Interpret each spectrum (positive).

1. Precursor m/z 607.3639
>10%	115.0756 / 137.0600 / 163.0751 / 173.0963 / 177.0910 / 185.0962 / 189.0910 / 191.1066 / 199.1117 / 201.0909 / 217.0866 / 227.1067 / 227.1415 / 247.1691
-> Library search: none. No formula scored well. It comes off at 5.1 min.

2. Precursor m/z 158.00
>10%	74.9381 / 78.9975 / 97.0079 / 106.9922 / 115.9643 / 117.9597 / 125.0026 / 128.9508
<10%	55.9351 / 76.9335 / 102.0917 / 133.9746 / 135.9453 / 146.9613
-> Reads as inorganic or metal-containing ion. This scan alone may not settle the call. Estimated probability 0.78. It comes off at 5.0 min.

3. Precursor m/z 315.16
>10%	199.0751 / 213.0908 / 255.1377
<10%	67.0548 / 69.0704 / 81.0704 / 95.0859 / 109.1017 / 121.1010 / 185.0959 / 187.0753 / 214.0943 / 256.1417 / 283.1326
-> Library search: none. No formula scored well. By mass alone: 95.0859 C7H11+, 81.0704 C6H9+, 67.0548 C5H7+. It comes off at 5.0 min.

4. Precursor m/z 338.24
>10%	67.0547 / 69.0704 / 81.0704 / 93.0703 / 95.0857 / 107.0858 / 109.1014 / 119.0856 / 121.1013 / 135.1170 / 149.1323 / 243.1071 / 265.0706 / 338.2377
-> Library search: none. No formula scored well. By mass alone: 135.1170 C10H15+, 119.0856 C9H11+, 109.1014 C8H13+, 107.0858 C8H11+, 95.0857 C7H11+, 93.0703 C7H9+, 81.0704 C6H9+, 69.0704 C5H9+, 67.0547 C5H7+. It comes off at 5.0 min.

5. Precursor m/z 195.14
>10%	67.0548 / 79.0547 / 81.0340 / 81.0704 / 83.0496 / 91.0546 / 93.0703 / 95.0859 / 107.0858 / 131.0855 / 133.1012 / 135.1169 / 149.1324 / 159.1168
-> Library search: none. No formula scored well. By mass alone: 107.0858 C8H11+, 95.0859 C7H11+, 93.0703 C7H9+, 91.0546 C7H7+, 83.0496 C5H7O+, 81.0704 C6H9+, 81.0340 C5H5O+, 79.0547 C6H7+, 67.0548 C5H7+. Commonly read as 91.0546 (benzyl or tropylium), though other structures fit. It comes off at 4.9 min.

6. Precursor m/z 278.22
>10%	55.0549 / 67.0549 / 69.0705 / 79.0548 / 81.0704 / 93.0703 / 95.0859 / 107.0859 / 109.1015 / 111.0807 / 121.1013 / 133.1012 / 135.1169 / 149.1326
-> Best ion formula, uncertain: C18H29O2+. The selected precursor is its M+1 isotope peak. Estimated probability 0.87. It comes off at 5.1 min.

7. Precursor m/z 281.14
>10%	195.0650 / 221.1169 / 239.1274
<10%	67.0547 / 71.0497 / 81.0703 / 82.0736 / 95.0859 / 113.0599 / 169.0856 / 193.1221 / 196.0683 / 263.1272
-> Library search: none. No formula scored well. By mass alone: 71.0497 C4H7O+. It comes off at 5.0 min.

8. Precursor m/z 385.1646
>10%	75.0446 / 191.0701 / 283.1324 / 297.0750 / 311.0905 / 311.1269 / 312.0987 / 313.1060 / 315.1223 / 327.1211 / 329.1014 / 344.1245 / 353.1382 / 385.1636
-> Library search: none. No formula scored well. By mass alone: 75.0446 C3H7O2+. It comes off at 4.9 min.

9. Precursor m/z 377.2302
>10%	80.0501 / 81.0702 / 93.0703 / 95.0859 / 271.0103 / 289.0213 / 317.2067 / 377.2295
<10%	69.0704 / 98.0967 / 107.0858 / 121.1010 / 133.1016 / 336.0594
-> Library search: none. No formula scored well. By mass alone: 133.1016 C10H13+, 107.0858 C8H11+, 98.0967 C6H12N+, 95.0859 C7H11+, 93.0703 C7H9+, 81.0702 C6H9+, 80.0501 C5H6N+, 69.0704 C5H9+. It comes off at 5.1 min.

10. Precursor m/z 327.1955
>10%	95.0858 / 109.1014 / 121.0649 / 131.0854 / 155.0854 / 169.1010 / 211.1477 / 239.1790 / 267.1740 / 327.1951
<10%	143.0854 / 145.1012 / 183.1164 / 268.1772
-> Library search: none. No formula scored well. By mass alone: 169.1010 C13H13+, 155.0854 C12H11+, 145.1012 C11H13+, 143.0854 C11H11+, 131.0854 C10H11+, 109.1014 C8H13+, 95.0858 C7H11+. It comes off at 5.0 min.

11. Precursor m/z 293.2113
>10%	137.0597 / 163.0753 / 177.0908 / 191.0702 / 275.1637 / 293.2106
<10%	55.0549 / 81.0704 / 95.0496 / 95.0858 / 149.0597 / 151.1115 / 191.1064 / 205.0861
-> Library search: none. No formula scored well. By mass alone: 95.0858 C7H11+, 81.0704 C6H9+, 55.0549 C4H7+. It comes off at 5.2 min.

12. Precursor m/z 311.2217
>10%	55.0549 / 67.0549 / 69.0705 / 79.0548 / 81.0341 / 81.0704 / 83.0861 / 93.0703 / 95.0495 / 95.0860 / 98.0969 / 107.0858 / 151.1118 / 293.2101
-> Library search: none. No formula scored well. By mass alone: 107.0858 C8H11+, 98.0969 C6H12N+, 95.0860 C7H11+, 93.0703 C7H9+, 83.0861 C6H11+, 81.0704 C6H9+, 81.0341 C5H5O+, 79.0548 C6H7+, 69.0705 C5H9+, 67.0549 C5H7+, 55.0549 C4H7+. It comes off at 5.2 min.

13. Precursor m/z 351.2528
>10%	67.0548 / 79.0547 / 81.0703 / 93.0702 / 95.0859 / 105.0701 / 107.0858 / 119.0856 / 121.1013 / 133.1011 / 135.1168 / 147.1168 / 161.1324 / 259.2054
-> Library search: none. No formula scored well. By mass alone: 161.1324 C12H17+, 147.1168 C11H15+, 135.1168 C10H15+, 133.1011 C10H13+, 119.0856 C9H11+, 107.0858 C8H11+, 105.0701 C8H9+, 95.0859 C7H11+, 93.0702 C7H9+, 81.0703 C6H9+, 79.0547 C6H7+, 67.0548 C5H7+. It comes off at 5.0 min.

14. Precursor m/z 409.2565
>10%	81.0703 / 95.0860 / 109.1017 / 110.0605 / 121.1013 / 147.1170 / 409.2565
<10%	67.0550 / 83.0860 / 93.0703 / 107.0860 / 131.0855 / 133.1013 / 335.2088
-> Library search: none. No formula scored well. By mass alone: 147.1170 C11H15+, 133.1013 C10H13+, 131.0855 C10H11+, 109.1017 C8H13+, 107.0860 C8H11+, 95.0860 C7H11+, 93.0703 C7H9+, 83.0860 C6H11+, 81.0703 C6H9+, 67.0550 C5H7+. It comes off at 5.2 min.

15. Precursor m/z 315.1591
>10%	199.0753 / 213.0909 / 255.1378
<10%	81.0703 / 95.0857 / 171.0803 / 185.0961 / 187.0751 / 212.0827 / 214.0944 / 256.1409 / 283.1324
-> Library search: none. No formula scored well. It comes off at 5.1 min.

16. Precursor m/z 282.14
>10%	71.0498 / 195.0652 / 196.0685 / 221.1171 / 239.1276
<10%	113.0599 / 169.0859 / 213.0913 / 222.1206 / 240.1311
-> Best ion formula, uncertain: C15H21O5+. The selected precursor is its M+1 isotope peak. Estimated probability 0.74. It comes off at 5.0 min.

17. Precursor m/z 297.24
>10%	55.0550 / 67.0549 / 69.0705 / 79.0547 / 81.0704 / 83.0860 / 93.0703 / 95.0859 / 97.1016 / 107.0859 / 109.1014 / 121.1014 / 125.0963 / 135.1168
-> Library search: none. No formula scored well. By mass alone: 97.1016 C7H13+, 95.0859 C7H11+, 93.0703 C7H9+, 83.0860 C6H11+, 81.0704 C6H9+, 79.0547 C6H7+, 69.0705 C5H9+, 67.0549 C5H7+, 55.0550 C4H7+. It comes off at 4.9 min.

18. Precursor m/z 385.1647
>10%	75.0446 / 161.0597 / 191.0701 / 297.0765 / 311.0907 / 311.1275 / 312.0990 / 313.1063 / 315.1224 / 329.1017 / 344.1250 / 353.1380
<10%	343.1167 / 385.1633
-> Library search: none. No formula scored well. By mass alone: 75.0446 C3H7O2+. It comes off at 5.2 min.

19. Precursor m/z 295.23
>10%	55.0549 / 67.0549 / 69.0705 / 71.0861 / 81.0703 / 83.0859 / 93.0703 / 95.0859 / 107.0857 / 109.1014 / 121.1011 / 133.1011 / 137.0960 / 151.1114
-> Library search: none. No formula scored well. By mass alone: 95.0859 C7H11+, 93.0703 C7H9+, 83.0859 C6H11+, 81.0703 C6H9+, 71.0861 C5H11+, 69.0705 C5H9+, 67.0549 C5H7+, 55.0549 C4H7+. It comes off at 5.2 min.

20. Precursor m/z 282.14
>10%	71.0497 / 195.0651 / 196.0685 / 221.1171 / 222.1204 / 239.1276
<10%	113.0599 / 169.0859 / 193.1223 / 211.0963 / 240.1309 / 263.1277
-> Best ion formula, uncertain: C15H21O5+. The selected precursor is its M+1 isotope peak. Estimated probability 0.72. It comes off at 4.9 min.

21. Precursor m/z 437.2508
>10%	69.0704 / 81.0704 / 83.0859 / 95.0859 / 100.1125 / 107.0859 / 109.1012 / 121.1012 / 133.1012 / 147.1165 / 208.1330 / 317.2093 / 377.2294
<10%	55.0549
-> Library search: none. No formula scored well. By mass alone: 147.1165 C11H15+, 133.1012 C10H13+, 109.1012 C8H13+, 107.0859 C8H11+, 100.1125 C6H14N+, 95.0859 C7H11+, 83.0859 C6H11+, 81.0704 C6H9+, 69.0704 C5H9+, 55.0549 C4H7+. It comes off at 5.0 min.

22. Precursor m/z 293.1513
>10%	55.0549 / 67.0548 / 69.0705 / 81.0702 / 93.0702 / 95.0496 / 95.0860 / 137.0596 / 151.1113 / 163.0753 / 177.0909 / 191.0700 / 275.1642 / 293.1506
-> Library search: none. No formula scored well. By mass alone: 95.0860 C7H11+, 93.0702 C7H9+, 81.0702 C6H9+, 69.0705 C5H9+, 67.0548 C5H7+, 55.0549 C4H7+. It comes off at 5.2 min.

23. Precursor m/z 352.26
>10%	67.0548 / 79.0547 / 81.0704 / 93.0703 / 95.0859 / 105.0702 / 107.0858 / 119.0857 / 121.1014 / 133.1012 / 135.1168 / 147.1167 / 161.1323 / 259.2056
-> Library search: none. No formula scored well. By mass alone: 161.1323 C12H17+, 147.1167 C11H15+, 135.1168 C10H15+, 133.1012 C10H13+, 119.0857 C9H11+, 107.0858 C8H11+, 105.0702 C8H9+, 95.0859 C7H11+, 93.0703 C7H9+, 81.0704 C6H9+, 79.0547 C6H7+, 67.0548 C5H7+. It comes off at 5.0 min.

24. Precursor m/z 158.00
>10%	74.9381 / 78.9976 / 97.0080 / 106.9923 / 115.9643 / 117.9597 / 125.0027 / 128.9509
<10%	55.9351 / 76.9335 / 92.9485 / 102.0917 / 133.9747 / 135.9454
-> Reads as inorganic or metal-containing ion. This scan alone may not settle the call. Estimated probability 0.78. It comes off at 5.1 min.

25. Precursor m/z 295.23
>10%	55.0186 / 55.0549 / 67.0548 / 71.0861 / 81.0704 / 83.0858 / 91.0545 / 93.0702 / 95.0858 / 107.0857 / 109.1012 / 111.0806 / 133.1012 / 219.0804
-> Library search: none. No formula scored well. By mass alone: 95.0858 C7H11+, 93.0702 C7H9+, 91.0545 C7H7+, 83.0858 C6H11+, 81.0704 C6H9+, 71.0861 C5H11+, 67.0548 C5H7+, 55.0549 C4H7+, 55.0186 C3H3O+. Commonly read as 91.0545 (benzyl or tropylium), though other structures fit. It comes off at 5.0 min.

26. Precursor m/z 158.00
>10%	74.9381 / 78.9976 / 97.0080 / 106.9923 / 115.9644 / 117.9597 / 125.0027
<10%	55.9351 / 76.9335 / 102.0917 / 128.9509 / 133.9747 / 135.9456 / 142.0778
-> Reads as inorganic or metal-containing ion. This scan alone may not settle the call. Estimated probability 0.78. It comes off at 5.1 min.

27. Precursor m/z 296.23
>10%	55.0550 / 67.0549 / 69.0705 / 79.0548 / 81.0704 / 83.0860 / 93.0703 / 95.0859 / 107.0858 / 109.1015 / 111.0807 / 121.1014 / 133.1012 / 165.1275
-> The ion is C18H31O3+. The selected precursor is its M+1 isotope peak. Estimated probability 0.92. It comes off at 5.0 min.

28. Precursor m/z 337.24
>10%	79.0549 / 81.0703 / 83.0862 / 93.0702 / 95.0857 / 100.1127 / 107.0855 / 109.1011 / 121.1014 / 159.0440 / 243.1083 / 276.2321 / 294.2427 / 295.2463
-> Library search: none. No formula scored well. By mass alone: 109.1011 C8H13+, 107.0855 C8H11+, 100.1127 C6H14N+, 95.0857 C7H11+, 93.0702 C7H9+, 83.0862 C6H11+, 81.0703 C6H9+, 79.0549 C6H7+. It comes off at 4.9 min.

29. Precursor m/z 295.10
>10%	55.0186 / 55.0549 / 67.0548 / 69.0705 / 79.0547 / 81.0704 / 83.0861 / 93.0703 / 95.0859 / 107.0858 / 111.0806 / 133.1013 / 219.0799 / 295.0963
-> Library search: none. No formula scored well. By mass alone: 133.1013 C10H13+, 107.0858 C8H11+, 95.0859 C7H11+, 93.0703 C7H9+, 83.0861 C6H11+, 81.0704 C6H9+, 79.0547 C6H7+, 69.0705 C5H9+, 67.0548 C5H7+, 55.0549 C4H7+, 55.0186 C3H3O+. It comes off at 4.9 min.

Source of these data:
Species: Euphorbiaceae
Mass spectrometer: Q-Exactive Plus
Preparation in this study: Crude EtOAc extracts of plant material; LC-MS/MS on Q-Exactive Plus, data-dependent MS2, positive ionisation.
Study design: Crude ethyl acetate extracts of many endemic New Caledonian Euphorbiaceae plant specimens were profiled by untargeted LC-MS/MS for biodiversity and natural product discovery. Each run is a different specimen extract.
Material: plant crude extract
Method: Q-Exactive Plus, ddMS2, positive mode
Extract: ethyl acetate
Setting: New Caledonia
Data set: New Caledonian Euphorbiaceae part2
